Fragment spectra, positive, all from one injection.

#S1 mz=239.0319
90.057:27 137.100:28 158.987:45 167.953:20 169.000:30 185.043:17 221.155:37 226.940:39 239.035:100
Best ion formula, uncertain: C12H8NaO4+. Another ion of the same compound would help confirm this. It comes off at 4.3 min.

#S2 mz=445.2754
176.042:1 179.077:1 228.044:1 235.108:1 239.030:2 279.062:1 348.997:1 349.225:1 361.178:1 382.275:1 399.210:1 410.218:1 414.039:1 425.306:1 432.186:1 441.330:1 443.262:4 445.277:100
Best ion formula, uncertain: C21H42NaO8+. Another ion of the same compound would help confirm this. It comes off at 4.4 min.

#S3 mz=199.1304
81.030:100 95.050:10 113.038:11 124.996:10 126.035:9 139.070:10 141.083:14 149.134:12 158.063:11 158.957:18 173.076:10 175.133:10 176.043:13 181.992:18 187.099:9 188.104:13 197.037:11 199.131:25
No formula scored well. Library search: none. It comes off at 4.5 min.

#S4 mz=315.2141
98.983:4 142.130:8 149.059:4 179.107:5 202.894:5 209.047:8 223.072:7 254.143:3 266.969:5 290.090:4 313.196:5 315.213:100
Best ion formula, uncertain: C15H32NaO5+. Another ion of the same compound would help confirm this. It comes off at 4.5 min.

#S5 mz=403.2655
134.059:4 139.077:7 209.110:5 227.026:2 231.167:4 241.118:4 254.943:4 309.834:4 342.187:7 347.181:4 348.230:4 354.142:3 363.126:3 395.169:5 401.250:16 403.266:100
Best ion formula, uncertain: C19H40NaO7+. Another ion of the same compound would help confirm this. It comes off at 4.5 min.

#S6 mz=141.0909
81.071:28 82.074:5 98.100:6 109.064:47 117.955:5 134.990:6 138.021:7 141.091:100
Composition C8H13O2+; not identified further. A better scan would help confirm this. Confidence 0.98. It comes off at 4.6 min.
Peak formulas, by exact mass: 81.071 C6H9+ (C2H4O2 lost) | 109.064 C7H9O+ (CH4O lost) | 141.091 C8H13O2+ (precursor)

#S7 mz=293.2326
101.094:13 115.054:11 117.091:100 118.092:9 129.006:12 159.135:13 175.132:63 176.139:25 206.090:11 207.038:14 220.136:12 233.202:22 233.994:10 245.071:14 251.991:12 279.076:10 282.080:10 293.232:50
Ion C15H33O5+, likely [M+H]+ of C15H32O5; structure open. A better scan would help confirm this. Confidence 0.91. It comes off at 4.6 min.
Ranked candidates for C15H32O5 [M+H]+: CC(O)COC(C)COC(C)COC(C)COC(C)C (0.13) | CC(C)OC(C)COC(C)COC(C)COC(C)CO (0.03) | none of these (0.84)
Peak formulas, by exact mass: 117.091 C6H13O2+ | 175.132 C9H19O3+ | 293.232 C15H33O5+ (precursor)

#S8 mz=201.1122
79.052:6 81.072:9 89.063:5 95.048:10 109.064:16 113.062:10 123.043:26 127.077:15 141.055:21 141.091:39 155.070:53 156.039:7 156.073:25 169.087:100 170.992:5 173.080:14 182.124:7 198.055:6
Composition C10H17O4+; not identified further. A better scan would help confirm this. Confidence 0.92. It comes off at 4.6 min.
Peak formulas, by exact mass: 95.048 C6H7O+ | 109.064 C7H9O+ (C3H8O3 lost) | 123.043 C7H7O2+ (C3H10O2 lost) | 141.055 C7H9O3+ (C3H8O lost) | 141.091 C8H13O2+ (C2H4O2 lost) | 155.070 C8H11O3+ (C2H6O lost) | 173.080 C8H13O4+ (C2H4 lost)

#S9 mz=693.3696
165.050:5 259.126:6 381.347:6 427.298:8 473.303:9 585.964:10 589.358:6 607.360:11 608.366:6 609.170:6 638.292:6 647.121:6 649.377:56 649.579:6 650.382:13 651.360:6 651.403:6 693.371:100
Neutral losses: C2H2O to 651.360, CO2 to 649.377. No formula scored well. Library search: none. It comes off at 4.7 min.

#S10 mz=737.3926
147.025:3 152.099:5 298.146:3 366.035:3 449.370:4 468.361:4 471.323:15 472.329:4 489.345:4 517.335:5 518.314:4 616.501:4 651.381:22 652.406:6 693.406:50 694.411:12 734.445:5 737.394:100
Best ion formula, uncertain: C43H53N4O7+. A better scan would help confirm this. It comes off at 4.7 min.

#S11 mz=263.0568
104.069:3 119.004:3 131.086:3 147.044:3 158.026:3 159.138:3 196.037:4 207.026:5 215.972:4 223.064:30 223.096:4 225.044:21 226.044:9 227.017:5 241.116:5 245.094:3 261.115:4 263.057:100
Reads as siloxane background ion. A better scan would help confirm this. Confidence 0.93. It comes off at 4.8 min.

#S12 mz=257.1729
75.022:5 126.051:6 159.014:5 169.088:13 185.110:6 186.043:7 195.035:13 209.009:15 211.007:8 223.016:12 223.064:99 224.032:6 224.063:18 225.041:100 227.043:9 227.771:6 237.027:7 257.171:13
Reads as siloxane background ion. A better scan would help confirm this. Confidence 0.93. It comes off at 4.8 min.

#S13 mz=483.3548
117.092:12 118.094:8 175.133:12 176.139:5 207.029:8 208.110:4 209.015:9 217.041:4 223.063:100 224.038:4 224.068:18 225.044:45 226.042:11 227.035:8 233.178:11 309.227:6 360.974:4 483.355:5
Reads as siloxane background ion. Confidence 0.95. It comes off at 4.8 min.

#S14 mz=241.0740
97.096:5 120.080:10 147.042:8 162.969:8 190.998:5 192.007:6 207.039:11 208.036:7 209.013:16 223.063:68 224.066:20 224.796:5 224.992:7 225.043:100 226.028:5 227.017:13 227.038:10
Reads as siloxane background ion. A better scan would help confirm this. Confidence 0.93. It comes off at 4.8 min.

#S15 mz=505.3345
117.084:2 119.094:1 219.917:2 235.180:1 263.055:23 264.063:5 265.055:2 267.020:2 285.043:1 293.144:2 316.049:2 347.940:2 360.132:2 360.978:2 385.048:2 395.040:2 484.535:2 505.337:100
Best ion formula, uncertain: C24H50NaO9+. Another ion of the same compound would help confirm this. It comes off at 4.8 min.

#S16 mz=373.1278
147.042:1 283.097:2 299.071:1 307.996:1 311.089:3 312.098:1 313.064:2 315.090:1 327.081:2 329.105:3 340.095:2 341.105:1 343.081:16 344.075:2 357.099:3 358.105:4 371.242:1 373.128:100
Ion C20H21O7+, likely [M+H]+ of C20H20O7; structure open. Likely class: Flavonoids. Confidence 0.83. It comes off at 4.9 min.
Peak formulas, by exact mass: 283.097 C17H15O4+ (C3H6O3 lost) | 311.089 C18H15O5+ (C2H6O2 lost) | 343.081 C18H15O7+ (C2H6 lost) | 373.128 C20H21O7+ (precursor)

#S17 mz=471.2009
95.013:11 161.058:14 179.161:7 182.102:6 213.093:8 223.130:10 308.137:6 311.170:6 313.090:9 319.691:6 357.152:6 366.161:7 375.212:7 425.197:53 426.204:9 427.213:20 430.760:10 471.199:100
Tentatively Limonin, CC1(C)OC2CC(=O)OCC23C1CC(=O)C1(C)C3CCC2(C)C(c3ccoc3)OC(=O)C3OC321 (C26H30O8, [M+H]+). Confidence 0.63. It comes off at 4.9 min.
Ranked candidates for C26H30O8 [M+H]+: Limonin, CC1(C)OC2CC(=O)OCC23C1CC(=O)C1(C)C3CCC2(C)C(c3ccoc3)OC(=O)C3OC321 (0.63) | CC1(C)OC2CCC(=O)OC23C1CC(=O)C1(C)C3CCC2(C)C(c3ccoc3)OC(=O)C3OC321 (0.11) | CC1(C)OC2CC(=O)OCC23C1C(=O)CC1(C)C3CCC2(C)C(c3ccoc3)OC(=O)C3OC321 (0.07) | CC1(O)CC2CC(=O)OCC23C1CC(=O)C1(C)C3CCC2(C)C(c3ccoc3)OC(=O)C3OC321 (0.05) | CC1(C)OC2CC(=O)OCC23C1CC(=O)C1(C)C3CCC2(C)C(c3ccco3)OC(=O)C3OC321 (0.05) | none of these (0.09)
Peak formulas, by exact mass: 95.013 C5H3O2+ | 161.058 C10H9O2+ | 313.090 C14H17O8+ | 357.152 C17H25O8+ | 425.197 C25H29O6+ (CH2O2 lost) | 427.213 C25H31O6+ (CO2 lost) | 471.199 C26H31O8+ (precursor)

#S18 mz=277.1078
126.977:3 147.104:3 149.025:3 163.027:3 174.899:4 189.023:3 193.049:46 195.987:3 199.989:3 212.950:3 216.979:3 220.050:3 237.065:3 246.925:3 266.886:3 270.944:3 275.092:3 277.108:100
Best ion formula, uncertain: C15H17O5+. Confidence 0.57. It comes off at 5.0 min.
Peak formulas, by exact mass: 193.049 C10H9O4+ (C5H8O lost) | 277.108 C15H17O5+ (precursor)

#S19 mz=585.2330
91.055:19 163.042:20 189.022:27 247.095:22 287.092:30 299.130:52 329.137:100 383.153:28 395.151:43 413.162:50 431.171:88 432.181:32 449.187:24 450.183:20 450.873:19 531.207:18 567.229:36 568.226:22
Best ion formula, uncertain: C31H37O11+. Confidence 0.57. It comes off at 5.0 min.
Peak formulas, by exact mass: 91.055 C7H7+ | 189.022 C3H9O9+ | 247.095 C14H15O4+ | 287.092 C16H15O5+ | 299.130 C11H23O9+ | 329.137 C19H21O5+ | 383.153 C15H27O11+ | 431.171 C23H27O8+

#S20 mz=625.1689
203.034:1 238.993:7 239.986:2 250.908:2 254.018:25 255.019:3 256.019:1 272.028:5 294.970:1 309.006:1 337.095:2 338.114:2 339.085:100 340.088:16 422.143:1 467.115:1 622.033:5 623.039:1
Ion C33H30NaO11+, likely [M+Na]+ of C33H30O11; structure open. Likely class: Coumarins and derivatives. Confidence 0.70. It comes off at 5.1 min.
Ranked candidates for C33H30O11 [M+Na]+: COc1c2c(c(OCC3OC3(C)C)c3occc13)OC1(C=C2)OC(COc2c3ccoc3cc3oc(=O)ccc23)C(C)(C)O1 (0.13) | C=C(C)C(COc1c2occc2c(OC)c2ccc(=O)oc12)OC(C)(C)C(O)COc1c2ccoc2cc2oc(=O)ccc12 (0.07) | COc1c2ccoc2c(OCC2OC3(C=Cc4cc5ccoc5c(OCC5OC5(C)C)c4O3)OC2(C)C)c2oc(=O)ccc12 (in silico) (0.03) | none of these (0.77)

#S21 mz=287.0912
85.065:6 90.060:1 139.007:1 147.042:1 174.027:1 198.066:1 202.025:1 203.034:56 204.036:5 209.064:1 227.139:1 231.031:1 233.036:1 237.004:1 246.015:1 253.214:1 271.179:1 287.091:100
Ion C16H15O5+, likely [M+H]+ of C16H14O5; structure open. Likely class: Coumarins and derivatives. A better scan would help confirm this. Confidence 0.90. It comes off at 5.1 min.
Ranked candidates for C16H14O5 [M+H]+: Oxypeucedanin, CC1(C)OC1COc1c2ccoc2cc2oc(=O)ccc12 (0.27) | Pabulenol, C=C(C)C(O)COc1c2ccoc2cc2oc(=O)ccc12 (0.06) | none of these (0.67)
Peak formulas, by exact mass: 85.065 C5H9O+ | 203.034 C11H7O4+ (C5H8O lost) | 287.091 C16H15O5+ (precursor)

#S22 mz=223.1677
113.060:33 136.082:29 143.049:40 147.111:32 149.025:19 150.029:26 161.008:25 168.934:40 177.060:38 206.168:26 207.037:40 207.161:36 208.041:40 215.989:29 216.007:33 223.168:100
Composition C12H24NaO2+; not identified further. Another ion of the same compound would help confirm this. Some main peaks are unassigned, so the spectrum may be mixed. It comes off at 5.1 min.

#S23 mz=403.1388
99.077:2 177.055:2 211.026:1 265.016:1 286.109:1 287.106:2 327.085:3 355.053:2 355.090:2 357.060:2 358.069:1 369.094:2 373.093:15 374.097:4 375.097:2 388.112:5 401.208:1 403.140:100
Ion C21H23O8+, likely [M+H]+ of C21H22O8; structure open. Likely class: Flavonoids. Confidence 0.84. It comes off at 5.3 min.
Peak formulas, by exact mass: 177.055 C10H9O3+ | 287.106 C20H15O2+ | 327.085 C18H15O6+ (C3H8O2 lost) | 369.094 C20H17O7+ (CH6O lost) | 373.093 C19H17O8+ (C2H6 lost) | 403.140 C21H23O8+ (precursor)

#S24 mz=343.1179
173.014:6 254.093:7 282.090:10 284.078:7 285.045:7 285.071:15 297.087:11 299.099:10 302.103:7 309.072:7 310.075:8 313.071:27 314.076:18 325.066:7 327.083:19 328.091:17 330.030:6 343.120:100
Ion C19H19O6+, likely [M+H]+ of C19H18O6; structure open. It comes off at 5.3 min.

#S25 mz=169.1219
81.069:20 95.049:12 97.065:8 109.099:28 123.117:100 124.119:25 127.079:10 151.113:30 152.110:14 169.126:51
Neutral losses: CH2O2 to 123.117. No formula scored well. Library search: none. It comes off at 5.3 min.

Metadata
Organism or sample type: Citrus medica
Instrument: maXis 4G
Extract: ethanol
Material: leaf
Strain: Citron
Dataset: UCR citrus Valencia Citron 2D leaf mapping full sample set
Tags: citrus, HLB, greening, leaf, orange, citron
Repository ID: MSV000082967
